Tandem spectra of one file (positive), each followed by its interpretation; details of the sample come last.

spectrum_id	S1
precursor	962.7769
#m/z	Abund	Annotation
962.7646	1.00
945.7490	0.39	C61H101O7+
927.7352	0.27
909.7161	0.01
904.7026	0.03	C57H94NO7+
671.4871	0.01
665.5062	0.06
663.5062	0.02
663.4786	0.01
661.4965	0.01
651.5340	0.04	C43H71O4+
649.5239	0.01
647.5025	0.01
643.5219	0.01
641.5098	0.06	C41H69O5+
639.4990	0.09	C41H67O5+
627.5275	0.02
625.5131	0.13
623.5015	0.04	C41H67O4+
621.4784	0.02
617.5267	0.01
617.5057	0.01
615.4904	0.01
613.4833	0.02
603.5300	0.01
602.5076	0.01
601.5155	0.12	C39H69O4+
599.5008	0.05	C39H67O4+
597.4862	0.01
339.2910	0.01
337.2646	0.01
285.2165	0.01
277.2144	0.01
184.0707	0.01
Tentative composition C61H104NO7+. Retention 9.2 min.

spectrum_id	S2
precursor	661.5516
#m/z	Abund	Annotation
661.5531	0.39	precursor
643.6394	0.16
626.6072	0.17
369.3485	1.00	C27H45+
367.3448	0.06
346.3370	0.03
293.2117	0.24	C18H29O3+
287.2699	0.03
275.2013	0.03
275.1912	0.02
259.2394	0.03
243.2130	0.03
233.2258	0.02
229.1961	0.02
219.1727	0.03
205.1878	0.02
177.1285	0.04
175.1467	0.03
161.1302	0.03
149.1313	0.03
147.1157	0.03
A weak lead: CE 18:4;O, C45H72O3, [M+H]+. This scan alone may not settle the call. (p = 0.53). Retention 9.2 min.

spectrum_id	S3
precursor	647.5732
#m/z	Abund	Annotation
647.5717	1.00	precursor
645.4982	0.01
549.4621	0.01
479.3871	0.01
477.4388	0.01
453.3727	0.01
441.2889	0.01
439.3550	0.01	C30H47O2+
413.3383	0.01
385.3035	0.02
371.2943	0.02	C25H39O2+
369.3499	0.19	C27H45+
367.3349	0.04	C27H43+
367.2909	0.01
359.2953	0.03	C24H39O2+
333.2783	0.01
331.2587	0.01
313.2889	0.01
291.2280	0.01
279.2312	0.08	C18H31O2+
247.2472	0.01
243.2076	0.01
233.2274	0.01
219.2102	0.01
215.1754	0.01
203.1796	0.01	C15H23+
201.1676	0.01
187.1417	0.01
175.1454	0.01
161.1350	0.01
151.1483	0.01
149.1330	0.01
147.1161	0.01	C11H15+
145.1027	0.01
133.1014	0.01
81.0694	0.01
A weak lead: CE 18:3, C45H74O2, [M+H]+. (p = 0.50). Retention 9.3 min.

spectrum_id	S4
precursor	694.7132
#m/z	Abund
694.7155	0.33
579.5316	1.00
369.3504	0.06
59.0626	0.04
Reads as inorganic or metal-containing ion. (p = 0.80). Retention 9.3 min.

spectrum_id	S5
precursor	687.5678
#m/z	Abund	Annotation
687.5650	1.00	precursor
369.3510	0.36	C27H45+
319.2256	0.17	C20H31O3+
301.2152	0.03	C20H29O2+
287.2749	0.01
243.2097	0.01
175.1501	0.01
161.1322	0.01
147.1158	0.01
135.1165	0.01
A weak lead: CE 20:5;O, C47H74O3, [M+H]+. This ion alone may not settle the call. (p = 0.51). Retention 9.4 min.

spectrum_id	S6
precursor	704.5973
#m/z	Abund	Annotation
687.5662	0.61	C47H75O3+
383.3235	0.02
369.3512	1.00	C27H45+
319.2259	0.41	C20H31O3+
301.2165	0.04	C20H29O2+
259.2391	0.02
243.2103	0.03
184.0724	0.03
175.1478	0.02
161.1320	0.03
147.1165	0.03
Probably CE 20:5;O, C47H74O3, as [M+NH4]+. (p = 0.88). Retention 9.4 min.

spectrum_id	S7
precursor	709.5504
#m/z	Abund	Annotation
709.5497	1.00	precursor
692.5921	0.01
691.6337	0.01
674.5946	0.17
371.3564	0.01
370.3544	0.26
369.3510	0.18
368.3391	0.04
367.3366	0.02	C27H43+
341.2072	0.12	C20H30NaO3+
306.2497	0.01
305.2469	0.01
260.2435	0.01
243.2117	0.01
233.2278	0.01
215.1721	0.01
161.1306	0.01
147.1134	0.01
135.1159	0.01
Probably CE 20:5;O, C47H74O3, as [M+Na]+. This ion alone may not settle the call. (p = 0.82). Retention 9.4 min.

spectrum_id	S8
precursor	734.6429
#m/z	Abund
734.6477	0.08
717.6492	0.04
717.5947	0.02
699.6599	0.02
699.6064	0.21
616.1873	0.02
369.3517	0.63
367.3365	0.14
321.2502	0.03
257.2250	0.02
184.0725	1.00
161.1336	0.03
Candidate ion formulas, none certain: C42H89NO6P+, score 0.25. Precursor loses H2O + NH3 to 699.6064. Retention 9.6 min.

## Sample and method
Sample origin: Homo sapiens
Run details: clinical group: Coats disease
Data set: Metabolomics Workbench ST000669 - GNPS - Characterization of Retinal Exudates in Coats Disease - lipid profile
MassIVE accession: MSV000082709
